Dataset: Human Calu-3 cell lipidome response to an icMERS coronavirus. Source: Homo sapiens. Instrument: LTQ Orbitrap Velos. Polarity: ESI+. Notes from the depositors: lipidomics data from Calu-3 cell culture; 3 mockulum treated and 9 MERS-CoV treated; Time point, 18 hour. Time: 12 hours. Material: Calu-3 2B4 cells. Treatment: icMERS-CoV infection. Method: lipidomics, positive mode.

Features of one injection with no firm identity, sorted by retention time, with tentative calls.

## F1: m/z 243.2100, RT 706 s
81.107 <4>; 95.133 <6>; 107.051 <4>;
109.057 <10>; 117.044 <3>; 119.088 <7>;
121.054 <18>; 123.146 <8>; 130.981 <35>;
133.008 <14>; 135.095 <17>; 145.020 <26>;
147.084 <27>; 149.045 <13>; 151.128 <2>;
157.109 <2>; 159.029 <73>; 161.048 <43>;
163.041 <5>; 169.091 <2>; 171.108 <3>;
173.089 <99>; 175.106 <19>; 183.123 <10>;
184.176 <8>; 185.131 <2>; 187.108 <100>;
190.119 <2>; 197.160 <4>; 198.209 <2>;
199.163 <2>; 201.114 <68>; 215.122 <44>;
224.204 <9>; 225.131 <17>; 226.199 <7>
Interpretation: Ion formula probably C18H27+. This scan alone may not settle the call. Some main peaks are unassigned, so the spectrum may be mixed.

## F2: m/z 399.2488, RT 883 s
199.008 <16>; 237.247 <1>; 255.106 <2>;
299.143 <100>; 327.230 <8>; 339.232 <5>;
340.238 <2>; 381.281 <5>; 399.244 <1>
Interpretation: Ion formula probably C18H40O7P+. This scan alone may not settle the call. Some main peaks are unassigned, so the spectrum may be mixed.

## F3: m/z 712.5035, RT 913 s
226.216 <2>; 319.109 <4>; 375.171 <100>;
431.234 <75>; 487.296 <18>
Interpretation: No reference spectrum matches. Ranked ion formulas (unconfirmed): C43H71NO5P+ 0.18.

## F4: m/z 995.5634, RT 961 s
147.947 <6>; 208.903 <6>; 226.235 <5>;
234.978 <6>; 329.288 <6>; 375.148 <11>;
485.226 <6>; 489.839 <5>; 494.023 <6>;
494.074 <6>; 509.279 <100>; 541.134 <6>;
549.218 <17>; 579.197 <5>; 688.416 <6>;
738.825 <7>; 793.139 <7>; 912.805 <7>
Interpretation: Ion formula probably C52H87N2O12S2+. This scan alone may not settle the call. (p = 0.71).
Assigned peaks: 579.197: C27H35N2O10S+; 549.218: C25H41O9S2+; 329.288: C20H41OS+

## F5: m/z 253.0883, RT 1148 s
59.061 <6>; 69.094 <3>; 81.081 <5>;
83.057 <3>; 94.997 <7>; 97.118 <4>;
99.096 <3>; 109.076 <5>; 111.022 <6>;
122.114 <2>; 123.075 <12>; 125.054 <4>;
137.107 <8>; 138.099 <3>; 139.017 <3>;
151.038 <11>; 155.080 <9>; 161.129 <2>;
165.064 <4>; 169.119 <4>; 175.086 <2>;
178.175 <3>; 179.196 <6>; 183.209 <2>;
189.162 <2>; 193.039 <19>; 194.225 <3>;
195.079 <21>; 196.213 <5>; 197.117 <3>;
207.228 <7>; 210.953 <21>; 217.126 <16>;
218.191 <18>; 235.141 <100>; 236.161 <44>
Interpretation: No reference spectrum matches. No confident formula.

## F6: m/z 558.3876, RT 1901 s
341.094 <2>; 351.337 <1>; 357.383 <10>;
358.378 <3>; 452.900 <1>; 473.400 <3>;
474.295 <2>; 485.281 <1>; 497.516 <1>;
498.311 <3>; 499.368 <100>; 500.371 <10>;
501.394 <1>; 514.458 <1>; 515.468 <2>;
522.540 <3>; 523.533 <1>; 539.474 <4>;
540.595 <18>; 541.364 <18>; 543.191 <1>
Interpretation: Ion formula C28H58NNaO6P+; adduct and structure open. This ion alone may not settle the call. Some main peaks are unassigned, so the spectrum may be mixed.

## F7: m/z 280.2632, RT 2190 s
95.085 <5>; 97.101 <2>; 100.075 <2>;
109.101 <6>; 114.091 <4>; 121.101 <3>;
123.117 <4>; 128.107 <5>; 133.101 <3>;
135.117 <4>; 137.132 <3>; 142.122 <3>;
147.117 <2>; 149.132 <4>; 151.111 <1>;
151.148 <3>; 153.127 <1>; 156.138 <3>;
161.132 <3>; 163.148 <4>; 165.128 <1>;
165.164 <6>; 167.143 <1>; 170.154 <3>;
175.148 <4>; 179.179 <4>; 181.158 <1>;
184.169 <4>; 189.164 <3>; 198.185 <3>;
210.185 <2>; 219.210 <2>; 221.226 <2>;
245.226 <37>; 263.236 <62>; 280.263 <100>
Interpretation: Ion formula probably C18H34NO+. (p = 0.84).
Assigned peaks: 280.263: C18H34NO+ precursor; 263.236: C18H31O+ (loss of NH3); 245.226: C18H29+ (loss of H2O + NH3); 198.185: C12H24NO+ (loss of C6H10); 184.169: C11H22NO+ (loss of C7H12); 179.179: C13H23+ (loss of C5H11NO); 170.154: C10H20NO+ (loss of C8H14); 165.164: C12H21+ (loss of C6H13NO); 163.148: C12H19+ (loss of C6H15NO); 156.138: C9H18NO+ (loss of C9H16); 151.148: C11H19+ (loss of C7H15NO); 149.132: C11H17+ (loss of C7H17NO); 142.122: C8H16NO+ (loss of C10H18); 137.132: C10H17+ (loss of C8H17NO); 135.117: C10H15+ (loss of C8H19NO); 133.101: C10H13+ (loss of C8H21NO); 128.107: C7H14NO+ (loss of C11H20); 123.117: C9H15+ (loss of C9H19NO); 121.101: C9H13+ (loss of C9H21NO); 114.091: C6H12NO+ (loss of C12H22); 109.101: C8H13+ (loss of C10H21NO); 95.085: C7H11+ (loss of C11H23NO)

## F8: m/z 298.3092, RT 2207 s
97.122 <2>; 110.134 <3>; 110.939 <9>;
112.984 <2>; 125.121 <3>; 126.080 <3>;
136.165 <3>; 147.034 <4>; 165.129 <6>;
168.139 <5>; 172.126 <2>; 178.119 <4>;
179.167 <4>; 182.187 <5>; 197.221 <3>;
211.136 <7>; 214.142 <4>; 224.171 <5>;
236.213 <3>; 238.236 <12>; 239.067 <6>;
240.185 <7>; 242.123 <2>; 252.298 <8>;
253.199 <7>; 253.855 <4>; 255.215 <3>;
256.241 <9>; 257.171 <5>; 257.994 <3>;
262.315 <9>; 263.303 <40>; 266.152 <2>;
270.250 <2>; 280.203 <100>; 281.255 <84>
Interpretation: Ion formula probably C19H40NO+. Some main peaks are unassigned, so the spectrum may be mixed.
